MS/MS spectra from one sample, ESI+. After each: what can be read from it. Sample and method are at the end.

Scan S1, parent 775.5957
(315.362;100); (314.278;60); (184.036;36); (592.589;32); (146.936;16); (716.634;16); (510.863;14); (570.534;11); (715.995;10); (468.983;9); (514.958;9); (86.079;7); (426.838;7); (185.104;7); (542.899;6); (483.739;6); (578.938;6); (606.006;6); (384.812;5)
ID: Ion formula probably C42H84N2O8P+. Some main peaks are unassigned, so the spectrum may be mixed. Retention 43.3 min.

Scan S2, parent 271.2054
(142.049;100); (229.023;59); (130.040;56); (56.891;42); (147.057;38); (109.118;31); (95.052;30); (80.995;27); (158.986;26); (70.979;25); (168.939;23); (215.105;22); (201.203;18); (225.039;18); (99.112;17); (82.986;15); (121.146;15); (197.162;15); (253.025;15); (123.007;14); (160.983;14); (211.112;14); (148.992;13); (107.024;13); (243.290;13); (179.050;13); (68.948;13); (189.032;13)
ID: No confident match or formula. Retention 43.3 min.

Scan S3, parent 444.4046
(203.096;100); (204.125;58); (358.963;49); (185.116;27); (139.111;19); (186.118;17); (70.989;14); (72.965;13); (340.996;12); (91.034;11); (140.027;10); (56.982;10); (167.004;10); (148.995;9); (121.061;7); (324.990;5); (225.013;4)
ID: Ion formula probably C26H54NO4+. Retention 43.3 min.

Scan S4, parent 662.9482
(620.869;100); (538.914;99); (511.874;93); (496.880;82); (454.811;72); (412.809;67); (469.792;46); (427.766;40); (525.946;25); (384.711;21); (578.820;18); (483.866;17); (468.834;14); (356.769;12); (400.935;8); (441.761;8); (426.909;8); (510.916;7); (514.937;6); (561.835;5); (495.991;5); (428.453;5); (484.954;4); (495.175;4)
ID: Reads as inorganic or metal-containing ion. Retention 43.3 min.

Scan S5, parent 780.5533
(184.098;100); (597.542;54) (C37H73O5+ loss of C5H7NNaO3P); (721.610;25); (147.021;24); (86.039;13); (575.489;12); (183.778;5)
ID: Probably PC 34:2, C42H80NO8P, as [M+Na]+. This ion alone may not settle the call. Retention 43.3 min.

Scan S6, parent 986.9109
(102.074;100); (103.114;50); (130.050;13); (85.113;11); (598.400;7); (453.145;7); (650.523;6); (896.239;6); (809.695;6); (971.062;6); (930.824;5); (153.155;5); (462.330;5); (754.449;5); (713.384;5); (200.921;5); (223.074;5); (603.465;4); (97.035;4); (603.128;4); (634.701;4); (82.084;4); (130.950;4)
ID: Ion formula probably C63H120NO6+. Some main peaks are unassigned, so the spectrum may be mixed. Retention 43.3 min.

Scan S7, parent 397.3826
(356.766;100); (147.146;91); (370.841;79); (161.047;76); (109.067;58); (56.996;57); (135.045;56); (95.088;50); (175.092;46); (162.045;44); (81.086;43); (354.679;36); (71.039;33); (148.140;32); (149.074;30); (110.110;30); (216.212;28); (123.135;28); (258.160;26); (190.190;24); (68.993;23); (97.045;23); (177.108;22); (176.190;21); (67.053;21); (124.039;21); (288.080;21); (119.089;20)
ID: No annotation. Retention 43.3 min.

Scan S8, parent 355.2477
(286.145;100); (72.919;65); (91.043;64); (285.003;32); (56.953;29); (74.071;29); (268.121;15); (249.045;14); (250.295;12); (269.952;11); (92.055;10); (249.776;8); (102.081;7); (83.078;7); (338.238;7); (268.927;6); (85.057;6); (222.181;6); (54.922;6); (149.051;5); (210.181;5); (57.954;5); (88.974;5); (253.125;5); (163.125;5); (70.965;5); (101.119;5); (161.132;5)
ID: Composition C20H35O5+; not identified further. This ion alone may not settle the call. Some main peaks are unassigned, so the spectrum may be mixed. Retention 43.3 min.

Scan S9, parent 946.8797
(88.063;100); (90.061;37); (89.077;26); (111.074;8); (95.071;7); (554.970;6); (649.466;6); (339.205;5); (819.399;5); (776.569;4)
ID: Ion formula probably C60H116NO6+. Some main peaks are unassigned, so the spectrum may be mixed. Retention 43.3 min.

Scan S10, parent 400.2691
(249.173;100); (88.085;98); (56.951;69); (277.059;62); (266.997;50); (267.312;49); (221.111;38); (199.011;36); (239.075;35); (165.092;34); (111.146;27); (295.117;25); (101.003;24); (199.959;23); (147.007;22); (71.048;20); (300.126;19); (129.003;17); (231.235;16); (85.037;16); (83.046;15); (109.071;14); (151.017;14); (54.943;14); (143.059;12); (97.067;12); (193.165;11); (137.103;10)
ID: Ion formula probably C21H38NO6+. Some main peaks are unassigned, so the spectrum may be mixed. Retention 43.3 min.

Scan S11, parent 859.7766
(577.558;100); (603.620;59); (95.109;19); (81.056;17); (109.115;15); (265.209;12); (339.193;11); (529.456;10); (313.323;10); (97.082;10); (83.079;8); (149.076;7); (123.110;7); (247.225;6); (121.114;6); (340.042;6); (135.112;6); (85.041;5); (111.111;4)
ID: Ion formula probably C55H103O6+. A better scan would help confirm this. Retention 43.3 min.

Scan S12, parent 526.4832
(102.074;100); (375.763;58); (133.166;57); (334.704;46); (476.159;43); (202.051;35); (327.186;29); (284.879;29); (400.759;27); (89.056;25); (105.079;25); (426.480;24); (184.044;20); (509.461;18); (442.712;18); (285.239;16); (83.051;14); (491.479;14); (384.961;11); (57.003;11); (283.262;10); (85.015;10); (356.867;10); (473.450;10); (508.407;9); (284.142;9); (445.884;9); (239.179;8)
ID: Ion formula probably C32H64NO4+. Some main peaks are unassigned, so the spectrum may be mixed. Retention 43.3 min.

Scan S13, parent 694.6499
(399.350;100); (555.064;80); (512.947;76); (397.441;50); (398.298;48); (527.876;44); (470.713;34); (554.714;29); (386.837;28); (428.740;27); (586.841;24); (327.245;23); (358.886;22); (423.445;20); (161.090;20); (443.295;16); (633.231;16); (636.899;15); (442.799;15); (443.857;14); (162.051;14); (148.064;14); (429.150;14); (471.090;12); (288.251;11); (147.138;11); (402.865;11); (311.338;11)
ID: Ion formula probably C47H84NO2+. Some main peaks are unassigned, so the spectrum may be mixed. Retention 43.3 min.

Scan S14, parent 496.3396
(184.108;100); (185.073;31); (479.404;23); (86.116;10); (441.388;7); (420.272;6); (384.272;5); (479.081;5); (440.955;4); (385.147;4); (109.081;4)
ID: Ion formula probably C24H51NO7P+. Retention 43.3 min.

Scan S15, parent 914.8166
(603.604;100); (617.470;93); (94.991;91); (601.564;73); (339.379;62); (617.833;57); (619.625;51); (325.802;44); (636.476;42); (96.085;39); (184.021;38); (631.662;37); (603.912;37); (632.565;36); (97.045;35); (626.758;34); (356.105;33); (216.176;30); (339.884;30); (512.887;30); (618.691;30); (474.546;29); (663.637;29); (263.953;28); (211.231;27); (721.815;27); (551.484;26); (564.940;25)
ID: Composition C58H108NO6+; not identified further. Some main peaks are unassigned, so the spectrum may be mixed. Retention 43.3 min.

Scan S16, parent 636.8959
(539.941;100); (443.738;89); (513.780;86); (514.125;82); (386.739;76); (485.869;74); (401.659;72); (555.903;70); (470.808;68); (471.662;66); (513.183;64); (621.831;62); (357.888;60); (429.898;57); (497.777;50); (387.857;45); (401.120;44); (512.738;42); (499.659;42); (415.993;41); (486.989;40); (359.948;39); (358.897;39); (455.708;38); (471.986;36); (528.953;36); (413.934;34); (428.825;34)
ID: Reads as inorganic or metal-containing ion. Retention 43.3 min.

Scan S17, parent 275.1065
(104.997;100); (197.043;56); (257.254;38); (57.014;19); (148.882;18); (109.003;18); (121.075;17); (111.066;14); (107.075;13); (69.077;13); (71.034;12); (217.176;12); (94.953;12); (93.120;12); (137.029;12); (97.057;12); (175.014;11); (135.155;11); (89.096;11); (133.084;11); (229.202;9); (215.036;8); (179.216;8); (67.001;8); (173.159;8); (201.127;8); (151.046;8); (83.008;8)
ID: Unknown. Retention 43.3 min.

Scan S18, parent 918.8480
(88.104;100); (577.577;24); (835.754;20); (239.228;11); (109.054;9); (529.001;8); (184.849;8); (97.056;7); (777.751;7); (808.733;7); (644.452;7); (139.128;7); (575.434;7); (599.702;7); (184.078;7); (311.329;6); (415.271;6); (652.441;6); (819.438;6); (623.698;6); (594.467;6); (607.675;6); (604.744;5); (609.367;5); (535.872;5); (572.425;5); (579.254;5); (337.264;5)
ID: Ion formula probably C58H112NO6+. Some main peaks are unassigned, so the spectrum may be mixed. Retention 43.3 min.

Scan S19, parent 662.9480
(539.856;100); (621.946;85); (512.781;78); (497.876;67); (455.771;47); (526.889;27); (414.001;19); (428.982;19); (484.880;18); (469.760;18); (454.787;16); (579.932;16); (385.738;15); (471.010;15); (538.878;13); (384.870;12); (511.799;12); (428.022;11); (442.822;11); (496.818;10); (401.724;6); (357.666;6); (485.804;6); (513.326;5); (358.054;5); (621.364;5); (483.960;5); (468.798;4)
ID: Reads as inorganic or metal-containing ion. Retention 43.3 min.

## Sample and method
Sample origin: Homo sapiens
MS platform: Orbitrap Eclipse
Study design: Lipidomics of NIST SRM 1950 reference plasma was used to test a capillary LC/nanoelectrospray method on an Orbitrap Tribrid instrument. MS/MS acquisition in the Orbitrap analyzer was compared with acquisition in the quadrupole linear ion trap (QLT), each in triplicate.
Method: MS/MS in quadrupole linear ion trap
Material: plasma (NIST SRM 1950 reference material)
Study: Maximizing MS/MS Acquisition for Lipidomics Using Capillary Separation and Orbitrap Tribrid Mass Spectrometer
Keywords: lipidomics, nanoLC, tribrid instrument
Repository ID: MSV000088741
